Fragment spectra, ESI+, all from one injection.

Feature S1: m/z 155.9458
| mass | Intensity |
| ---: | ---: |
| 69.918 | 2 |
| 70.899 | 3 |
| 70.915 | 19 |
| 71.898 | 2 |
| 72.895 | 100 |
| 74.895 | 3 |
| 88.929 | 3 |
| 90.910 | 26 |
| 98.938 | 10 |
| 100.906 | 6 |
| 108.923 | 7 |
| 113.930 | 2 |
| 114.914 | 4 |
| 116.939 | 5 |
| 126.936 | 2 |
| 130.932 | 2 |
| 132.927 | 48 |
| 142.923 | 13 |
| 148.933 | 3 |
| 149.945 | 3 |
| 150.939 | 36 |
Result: Reads as inorganic or metal-containing ion. Eluted at 571 s.

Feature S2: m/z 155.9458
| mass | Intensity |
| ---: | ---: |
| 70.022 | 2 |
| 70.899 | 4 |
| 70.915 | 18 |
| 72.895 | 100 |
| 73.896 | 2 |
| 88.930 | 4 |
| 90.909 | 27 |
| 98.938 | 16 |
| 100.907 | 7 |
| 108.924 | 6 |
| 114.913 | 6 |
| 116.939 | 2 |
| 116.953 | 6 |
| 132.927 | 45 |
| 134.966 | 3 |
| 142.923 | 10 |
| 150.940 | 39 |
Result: Reads as inorganic or metal-containing ion. Eluted at 574 s.

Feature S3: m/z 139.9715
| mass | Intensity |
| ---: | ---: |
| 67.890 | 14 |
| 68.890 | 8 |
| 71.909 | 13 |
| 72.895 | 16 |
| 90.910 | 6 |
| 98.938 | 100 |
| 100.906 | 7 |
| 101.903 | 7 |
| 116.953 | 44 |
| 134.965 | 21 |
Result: Reads as inorganic or metal-containing ion. Eluted at 577 s.

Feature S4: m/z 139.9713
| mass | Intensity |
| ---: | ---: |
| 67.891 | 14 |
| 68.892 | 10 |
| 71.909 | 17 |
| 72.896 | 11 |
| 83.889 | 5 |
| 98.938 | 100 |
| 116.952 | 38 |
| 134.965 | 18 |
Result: Reads as inorganic or metal-containing ion. Eluted at 579 s.

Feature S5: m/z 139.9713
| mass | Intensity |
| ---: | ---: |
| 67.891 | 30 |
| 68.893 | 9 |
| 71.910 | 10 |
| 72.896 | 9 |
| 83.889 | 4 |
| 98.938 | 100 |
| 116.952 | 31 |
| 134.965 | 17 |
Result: Reads as inorganic or metal-containing ion. Eluted at 581 s.

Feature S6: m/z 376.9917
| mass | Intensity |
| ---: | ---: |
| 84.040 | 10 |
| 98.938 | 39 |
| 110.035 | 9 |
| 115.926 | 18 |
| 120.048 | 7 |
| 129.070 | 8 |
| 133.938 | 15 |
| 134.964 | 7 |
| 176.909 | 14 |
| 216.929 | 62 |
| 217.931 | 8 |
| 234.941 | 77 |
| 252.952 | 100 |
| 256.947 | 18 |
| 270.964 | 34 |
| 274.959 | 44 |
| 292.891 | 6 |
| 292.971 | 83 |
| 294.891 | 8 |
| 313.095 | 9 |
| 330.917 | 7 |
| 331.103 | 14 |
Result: Reads as inorganic or metal-containing ion. Eluted at 582 s.

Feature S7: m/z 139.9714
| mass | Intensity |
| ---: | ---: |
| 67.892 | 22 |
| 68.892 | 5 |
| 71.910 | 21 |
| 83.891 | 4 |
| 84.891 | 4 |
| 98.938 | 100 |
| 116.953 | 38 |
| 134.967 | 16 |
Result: Reads as inorganic or metal-containing ion. Eluted at 582 s.

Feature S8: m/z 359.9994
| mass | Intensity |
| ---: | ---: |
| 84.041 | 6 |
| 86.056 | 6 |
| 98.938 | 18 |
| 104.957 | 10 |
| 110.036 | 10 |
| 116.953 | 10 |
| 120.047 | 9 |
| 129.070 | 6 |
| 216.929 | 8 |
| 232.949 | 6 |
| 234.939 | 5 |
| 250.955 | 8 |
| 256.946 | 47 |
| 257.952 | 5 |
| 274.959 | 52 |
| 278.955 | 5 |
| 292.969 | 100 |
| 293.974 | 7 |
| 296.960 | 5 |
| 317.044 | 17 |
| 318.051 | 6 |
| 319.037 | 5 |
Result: Reads as inorganic or metal-containing ion. Eluted at 585 s.

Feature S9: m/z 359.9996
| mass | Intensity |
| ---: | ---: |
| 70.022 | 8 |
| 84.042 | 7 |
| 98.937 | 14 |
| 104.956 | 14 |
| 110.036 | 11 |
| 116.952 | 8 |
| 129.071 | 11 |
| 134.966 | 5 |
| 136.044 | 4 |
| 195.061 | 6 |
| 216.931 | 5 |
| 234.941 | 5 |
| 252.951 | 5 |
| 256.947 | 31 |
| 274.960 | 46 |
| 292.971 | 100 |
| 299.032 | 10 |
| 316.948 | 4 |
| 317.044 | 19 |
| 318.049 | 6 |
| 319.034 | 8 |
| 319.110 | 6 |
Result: Reads as inorganic or metal-containing ion. Eluted at 588 s.

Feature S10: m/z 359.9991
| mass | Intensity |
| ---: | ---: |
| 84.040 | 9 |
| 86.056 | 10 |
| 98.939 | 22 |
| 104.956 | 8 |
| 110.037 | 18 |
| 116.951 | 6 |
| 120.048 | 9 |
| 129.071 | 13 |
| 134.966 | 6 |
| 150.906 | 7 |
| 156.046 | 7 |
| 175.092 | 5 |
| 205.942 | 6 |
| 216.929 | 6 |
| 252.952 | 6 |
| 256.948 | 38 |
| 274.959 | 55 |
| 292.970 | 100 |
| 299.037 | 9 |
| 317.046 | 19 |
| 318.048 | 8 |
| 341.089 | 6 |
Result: Reads as inorganic or metal-containing ion. Eluted at 589 s.

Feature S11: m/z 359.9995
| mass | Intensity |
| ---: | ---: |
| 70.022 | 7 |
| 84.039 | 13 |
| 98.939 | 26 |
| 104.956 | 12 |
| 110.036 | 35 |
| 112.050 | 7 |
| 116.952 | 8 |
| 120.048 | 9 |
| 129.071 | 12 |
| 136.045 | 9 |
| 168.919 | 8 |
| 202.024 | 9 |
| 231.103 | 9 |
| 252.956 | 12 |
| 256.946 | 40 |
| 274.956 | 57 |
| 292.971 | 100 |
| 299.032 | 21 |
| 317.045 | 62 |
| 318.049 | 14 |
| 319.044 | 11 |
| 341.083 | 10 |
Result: Reads as inorganic or metal-containing ion. This scan alone may not settle the call. Eluted at 591 s.

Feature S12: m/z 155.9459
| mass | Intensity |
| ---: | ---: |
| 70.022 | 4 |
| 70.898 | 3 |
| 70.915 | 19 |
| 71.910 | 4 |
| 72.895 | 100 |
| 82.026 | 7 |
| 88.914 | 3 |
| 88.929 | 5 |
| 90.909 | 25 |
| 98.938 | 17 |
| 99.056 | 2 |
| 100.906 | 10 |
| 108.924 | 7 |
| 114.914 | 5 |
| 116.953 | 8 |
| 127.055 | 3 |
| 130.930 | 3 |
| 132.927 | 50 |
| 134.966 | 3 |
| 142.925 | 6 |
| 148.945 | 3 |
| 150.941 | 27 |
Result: Reads as inorganic or metal-containing ion. Eluted at 599 s.

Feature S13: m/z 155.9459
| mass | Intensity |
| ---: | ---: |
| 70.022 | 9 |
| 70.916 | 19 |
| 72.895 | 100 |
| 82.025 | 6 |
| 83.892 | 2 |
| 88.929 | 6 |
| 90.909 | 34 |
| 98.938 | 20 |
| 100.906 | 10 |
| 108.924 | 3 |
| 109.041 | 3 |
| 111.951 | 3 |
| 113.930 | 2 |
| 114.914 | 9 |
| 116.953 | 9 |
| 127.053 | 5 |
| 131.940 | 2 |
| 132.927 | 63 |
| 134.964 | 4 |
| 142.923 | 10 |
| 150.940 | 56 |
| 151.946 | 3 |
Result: Reads as inorganic or metal-containing ion. Eluted at 600 s.

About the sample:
Sample origin: Paenibacillus
Mass spectrometer: impact HD
Preparation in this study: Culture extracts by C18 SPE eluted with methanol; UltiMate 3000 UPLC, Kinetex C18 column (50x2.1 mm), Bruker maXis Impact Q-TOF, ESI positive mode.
This injection: time: 96 h; material: bacterial culture extract; medium: Nutrient Broth; treatment: coffee extract
Dataset: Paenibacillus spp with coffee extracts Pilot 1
